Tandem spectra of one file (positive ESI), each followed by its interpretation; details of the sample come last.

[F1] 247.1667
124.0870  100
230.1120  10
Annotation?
Ion formula C12H19N6+; adduct and structure open. A better scan would help confirm this. tR 3.8 min.
Peaks:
- 124.0870: C6H10N3+

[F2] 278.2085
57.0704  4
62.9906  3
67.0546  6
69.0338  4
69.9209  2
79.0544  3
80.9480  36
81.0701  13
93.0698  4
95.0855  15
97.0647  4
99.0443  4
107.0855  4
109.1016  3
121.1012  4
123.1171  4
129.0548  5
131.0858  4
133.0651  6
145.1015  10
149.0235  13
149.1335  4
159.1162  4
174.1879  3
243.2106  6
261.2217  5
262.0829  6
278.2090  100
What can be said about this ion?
Ion formula probably C15H29NNaO2+. This ion alone may not settle the call. tR 3.8 min.
Peaks:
- 278.2090: C15H29NNaO2+ precursor
- 159.1162: C12H15+
- 149.1335: C11H17+
- 145.1015: C11H13+
- 131.0858: C10H11+
- 123.1171: C9H15+
- 121.1012: C9H13+
- 109.1016: C8H13+
- 107.0855: C8H11+
- 99.0443: C5H7O2+
- 97.0647: C6H9O+
- 95.0855: C7H11+
- 93.0698: C7H9+
- 81.0701: C6H9+
- 79.0544: C6H7+
- 69.0338: C4H5O+
- 67.0546: C5H7+
- 57.0704: C4H9+

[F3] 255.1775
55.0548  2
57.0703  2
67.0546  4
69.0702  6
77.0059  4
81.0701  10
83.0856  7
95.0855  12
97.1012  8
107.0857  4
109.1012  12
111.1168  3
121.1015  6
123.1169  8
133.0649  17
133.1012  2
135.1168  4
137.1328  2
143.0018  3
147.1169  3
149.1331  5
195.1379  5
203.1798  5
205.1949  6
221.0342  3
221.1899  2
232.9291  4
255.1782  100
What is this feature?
Ion formula probably C15H27OS+. tR 3.8 min.
Peaks:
- 255.1782: C15H27OS+ precursor
- 221.1899: C15H25O+ (loss of H2S)
- 205.1949: C15H25+ (loss of H2OS)
- 203.1798: C15H23+ (loss of H4OS)
- 149.1331: C11H17+
- 147.1169: C11H15+
- 137.1328: C10H17+
- 135.1168: C10H15+
- 133.1012: C10H13+
- 123.1169: C9H15+
- 121.1015: C9H13+
- 111.1168: C8H15+
- 109.1012: C8H13+
- 107.0857: C8H11+
- 97.1012: C7H13+
- 95.0855: C7H11+
- 83.0856: C6H11+
- 81.0701: C6H9+
- 77.0059: C2H5OS+
- 69.0702: C5H9+
- 67.0546: C5H7+
- 57.0703: C4H9+
- 55.0548: C4H7+

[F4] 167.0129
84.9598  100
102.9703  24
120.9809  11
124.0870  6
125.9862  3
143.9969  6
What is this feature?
Likely inorganic or metal-containing ion. tR 3.8 min.

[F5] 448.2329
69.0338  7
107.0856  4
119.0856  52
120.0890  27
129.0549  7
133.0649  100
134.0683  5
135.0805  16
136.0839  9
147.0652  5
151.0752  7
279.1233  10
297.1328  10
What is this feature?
Likely formula C24H30O7 ([M+NH4]+, ion C24H34NO7+). tR 3.9 min.
Peaks:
- 297.1328: C15H21O6+
- 279.1233: C15H19O5+
- 151.0752: C9H11O2+
- 147.0652: C6H11O4+
- 135.0805: C9H11O+
- 133.0649: C9H9O+
- 129.0549: C6H9O3+
- 119.0856: C9H11+
- 69.0338: C4H5O+

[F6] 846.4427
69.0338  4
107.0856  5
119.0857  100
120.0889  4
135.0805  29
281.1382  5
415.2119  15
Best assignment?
Ion formula probably C48H64NO12+. This ion alone may not settle the call. tR 3.9 min.
Peaks:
- 415.2119: C24H31O6+
- 281.1382: C15H21O5+
- 135.0805: C9H11O+
- 119.0857: C9H11+
- 107.0856: C8H11+
- 69.0338: C4H5O+

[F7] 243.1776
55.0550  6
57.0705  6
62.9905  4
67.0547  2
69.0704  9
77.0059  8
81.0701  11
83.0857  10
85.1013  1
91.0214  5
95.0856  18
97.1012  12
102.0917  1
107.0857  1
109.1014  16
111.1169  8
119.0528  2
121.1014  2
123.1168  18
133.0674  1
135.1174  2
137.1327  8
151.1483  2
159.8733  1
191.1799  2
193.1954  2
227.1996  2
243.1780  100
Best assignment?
Likely formula C14H26OS ([M+H]+, ion C14H27OS+). A better scan would help confirm this. tR 3.9 min.
Peaks:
- 243.1780: C14H27OS+ precursor
- 193.1954: C14H25+ (loss of H2OS)
- 191.1799: C14H23+ (loss of H4OS)
- 151.1483: C11H19+ (loss of C3H8OS)
- 137.1327: C10H17+
- 135.1174: C10H15+
- 133.0674: C6H13OS+
- 123.1168: C9H15+
- 121.1014: C9H13+
- 119.0528: C5H11OS+
- 111.1169: C8H15+
- 109.1014: C8H13+
- 107.0857: C8H11+
- 97.1012: C7H13+
- 95.0856: C7H11+
- 91.0214: C3H7OS+
- 85.1013: C6H13+
- 83.0857: C6H11+
- 81.0701: C6H9+
- 77.0059: C2H5OS+
- 69.0704: C5H9+
- 67.0547: C5H7+
- 62.9905: CH3OS+
- 57.0705: C4H9+
- 55.0550: C4H7+

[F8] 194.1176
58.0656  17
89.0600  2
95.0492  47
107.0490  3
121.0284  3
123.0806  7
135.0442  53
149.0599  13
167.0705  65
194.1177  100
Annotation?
Likely formula C11H15NO2 ([M+H]+, ion C11H16NO2+). tR 3.9 min.
Peaks:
- 194.1177: C11H16NO2+ precursor
- 149.0599: C9H9O2+ (loss of C2H7N)
- 135.0442: C8H7O2+ (loss of C3H9N)
- 123.0806: C8H11O+ (loss of C3H5NO)
- 121.0284: C7H5O2+ (loss of C4H11N)
- 107.0490: C7H7O+ (loss of C4H9NO)
- 95.0492: C6H7O+ (loss of C5H9NO)
- 58.0656: C3H8N+

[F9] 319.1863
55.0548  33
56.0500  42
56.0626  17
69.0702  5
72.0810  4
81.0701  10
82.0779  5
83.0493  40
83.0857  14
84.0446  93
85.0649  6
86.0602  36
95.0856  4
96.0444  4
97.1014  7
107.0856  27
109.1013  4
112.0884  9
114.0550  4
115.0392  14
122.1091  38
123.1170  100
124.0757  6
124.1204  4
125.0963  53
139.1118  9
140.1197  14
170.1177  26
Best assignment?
Likely formula C14H23NO6 ([M+NH4]+, ion C14H27N2O6+). This ion alone may not settle the call. tR 3.9 min.
Peaks:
- 170.1177: C9H16NO2+
- 139.1118: C9H15O+
- 125.0963: C8H13O+
- 124.0757: C7H10NO+
- 123.1170: C9H15+
- 115.0392: C5H7O3+
- 114.0550: C5H8NO2+
- 109.1013: C8H13+
- 107.0856: C8H11+
- 97.1014: C7H13+
- 96.0444: C5H6NO+
- 95.0856: C7H11+
- 86.0602: C4H8NO+
- 85.0649: C5H9O+
- 84.0446: C4H6NO+
- 83.0857: C6H11+
- 83.0493: C5H7O+
- 81.0701: C6H9+
- 69.0702: C5H9+
- 56.0500: C3H6N+
- 55.0548: C4H7+

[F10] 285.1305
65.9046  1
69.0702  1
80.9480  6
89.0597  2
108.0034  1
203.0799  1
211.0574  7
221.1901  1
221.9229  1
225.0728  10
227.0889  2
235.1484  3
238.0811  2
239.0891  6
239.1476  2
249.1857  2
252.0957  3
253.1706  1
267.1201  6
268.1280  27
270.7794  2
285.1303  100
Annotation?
Ion formula probably C16H22NaOS+. This ion alone may not settle the call. tR 3.9 min.

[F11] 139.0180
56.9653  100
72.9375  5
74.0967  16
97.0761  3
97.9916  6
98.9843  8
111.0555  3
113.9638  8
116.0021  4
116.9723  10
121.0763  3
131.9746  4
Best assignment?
Likely inorganic or metal-containing ion. tR 3.9 min.

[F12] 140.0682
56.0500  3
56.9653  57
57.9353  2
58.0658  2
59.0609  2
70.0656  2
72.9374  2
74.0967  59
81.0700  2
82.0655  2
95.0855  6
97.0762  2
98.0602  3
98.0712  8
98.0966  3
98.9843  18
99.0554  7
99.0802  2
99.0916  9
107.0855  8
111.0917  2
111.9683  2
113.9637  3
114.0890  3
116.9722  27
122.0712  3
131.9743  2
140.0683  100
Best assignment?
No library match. Formula: undetermined. Low-mass fragments fit 99.0554 C4H7N2O+. tR 3.9 min.

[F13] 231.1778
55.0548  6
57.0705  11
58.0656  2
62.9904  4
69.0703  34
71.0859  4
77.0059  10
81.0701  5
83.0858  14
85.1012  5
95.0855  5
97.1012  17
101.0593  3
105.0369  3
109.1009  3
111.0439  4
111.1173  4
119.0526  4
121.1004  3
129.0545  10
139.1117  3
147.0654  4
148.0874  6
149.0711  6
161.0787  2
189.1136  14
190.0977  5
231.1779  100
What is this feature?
Likely formula C13H26OS ([M+H]+, ion C13H27OS+). A better scan would help confirm this. tR 4.0 min.
Peaks:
- 231.1779: C13H27OS+ precursor
- 139.1117: C9H15O+ (loss of C4H12S)
- 121.1004: C9H13+
- 119.0526: C5H11OS+
- 111.1173: C8H15+
- 109.1009: C8H13+
- 105.0369: C4H9OS+
- 97.1012: C7H13+
- 95.0855: C7H11+
- 85.1012: C6H13+
- 83.0858: C6H11+
- 81.0701: C6H9+
- 77.0059: C2H5OS+
- 71.0859: C5H11+
- 69.0703: C5H9+
- 62.9904: CH3OS+
- 57.0705: C4H9+
- 55.0548: C4H7+

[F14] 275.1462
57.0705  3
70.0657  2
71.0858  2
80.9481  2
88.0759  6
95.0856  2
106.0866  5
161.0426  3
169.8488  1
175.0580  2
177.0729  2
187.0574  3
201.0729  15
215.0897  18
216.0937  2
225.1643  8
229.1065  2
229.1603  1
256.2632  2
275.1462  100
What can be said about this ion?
Ion formula probably C17H23OS+. tR 4.0 min.
Peaks:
- 275.1462: C17H23OS+ precursor
- 229.1603: C16H21O+ (loss of CH2S)
- 225.1643: C17H21+ (loss of H2OS)
- 215.0897: C14H15S+ (loss of C3H8O)
- 201.0729: C13H13S+ (loss of C4H10O)
- 187.0574: C12H11S+ (loss of C5H12O)
- 177.0729: C11H13S+ (loss of C6H10O)
- 175.0580: C11H11S+
- 161.0426: C10H9S+
- 95.0856: C7H11+
- 71.0858: C5H11+
- 57.0705: C4H9+

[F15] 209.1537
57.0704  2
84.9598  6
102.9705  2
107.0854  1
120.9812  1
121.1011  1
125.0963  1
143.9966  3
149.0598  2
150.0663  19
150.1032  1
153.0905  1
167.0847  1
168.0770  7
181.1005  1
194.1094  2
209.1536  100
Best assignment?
Ion formula C13H21O2+; adduct and structure open. A better scan would help confirm this. tR 4.0 min.

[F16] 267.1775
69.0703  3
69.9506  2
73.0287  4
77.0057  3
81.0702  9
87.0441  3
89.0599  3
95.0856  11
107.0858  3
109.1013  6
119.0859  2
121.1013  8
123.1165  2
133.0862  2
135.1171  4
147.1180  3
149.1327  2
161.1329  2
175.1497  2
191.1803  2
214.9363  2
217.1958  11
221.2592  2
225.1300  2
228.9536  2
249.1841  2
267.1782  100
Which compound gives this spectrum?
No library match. Formula: undetermined. Losses from the precursor: C3H6 to 225.1300. Low-mass fragments fit 161.1329 C12H17+, 149.1327 C11H17+, 147.1180 C11H15+, 135.1171 C10H15+, 123.1165 C9H15+, 121.1013 C9H13+, 119.0859 C9H11+, 109.1013 C8H13+, 107.0858 C8H11+, 95.0856 C7H11+, 81.0702 C6H9+, 69.0703 C5H9+. tR 4.0 min.

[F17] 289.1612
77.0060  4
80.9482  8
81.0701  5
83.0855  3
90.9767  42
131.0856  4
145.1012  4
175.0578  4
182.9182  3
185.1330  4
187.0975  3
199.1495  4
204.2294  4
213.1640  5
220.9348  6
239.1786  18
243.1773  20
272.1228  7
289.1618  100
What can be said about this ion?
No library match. Formula: undetermined. Low-mass fragments fit 145.1012 C11H13+, 131.0856 C10H11+, 83.0855 C6H11+, 81.0701 C6H9+. tR 4.0 min.

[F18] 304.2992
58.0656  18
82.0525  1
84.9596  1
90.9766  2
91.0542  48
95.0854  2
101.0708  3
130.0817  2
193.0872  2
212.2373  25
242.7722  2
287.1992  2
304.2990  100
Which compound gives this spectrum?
[M]+ of C21H38N; probably Benzododecinium, CCCCCCCCCCCC[N+](C)(C)Cc1ccccc1 or a near isomer. tR 4.0 min.
Peaks:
- 304.2990: C21H38N+ precursor
- 212.2373: C14H30N+ (loss of C7H8)
- 91.0542: C7H7+
- 58.0656: C3H8N+
Candidates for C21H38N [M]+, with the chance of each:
- 0.72 Benzododecinium, CCCCCCCCCCCC[N+](C)(C)Cc1ccccc1
- 0.28 none of these

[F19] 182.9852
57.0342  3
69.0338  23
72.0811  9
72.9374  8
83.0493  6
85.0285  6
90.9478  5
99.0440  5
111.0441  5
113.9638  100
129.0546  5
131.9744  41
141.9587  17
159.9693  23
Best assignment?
Likely inorganic or metal-containing ion. tR 4.1 min.

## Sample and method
Source given for the study: environmental samples
MS platform: Q Exactive
Preparation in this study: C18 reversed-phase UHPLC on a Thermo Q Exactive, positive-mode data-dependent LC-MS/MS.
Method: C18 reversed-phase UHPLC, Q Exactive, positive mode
Title: EMP 500 Metabolomics
Tags: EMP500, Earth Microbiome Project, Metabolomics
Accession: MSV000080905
